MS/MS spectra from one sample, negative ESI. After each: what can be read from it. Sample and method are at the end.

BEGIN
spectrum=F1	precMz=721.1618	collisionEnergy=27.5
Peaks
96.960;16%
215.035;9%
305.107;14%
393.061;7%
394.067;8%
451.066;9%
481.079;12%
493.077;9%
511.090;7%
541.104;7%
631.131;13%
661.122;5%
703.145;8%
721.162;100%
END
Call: Unassigned.

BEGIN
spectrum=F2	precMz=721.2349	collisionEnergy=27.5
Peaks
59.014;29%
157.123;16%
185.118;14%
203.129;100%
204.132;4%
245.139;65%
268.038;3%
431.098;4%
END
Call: Fragments: 245.139 C12H21O5-, 203.129 C10H19O4-, 59.014 C2H3O2-. Tentative composition C34H41O17-.

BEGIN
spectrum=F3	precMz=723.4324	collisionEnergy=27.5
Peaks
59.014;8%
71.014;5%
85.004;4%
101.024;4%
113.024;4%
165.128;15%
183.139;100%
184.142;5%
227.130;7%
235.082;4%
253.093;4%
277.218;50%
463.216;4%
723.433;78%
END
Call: Fragment formulas: 277.218 C18H29O2-, 183.139 C11H19O2-, 165.128 C11H17O-, 59.014 C2H3O2-. Tentative composition C39H63O12-.

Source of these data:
Source given for the study: Pinellia ternata
Acquired on: Q Exactive
Dataset: Reference metabolome of Pinellia ternata, several tissues, redundant spectra removed
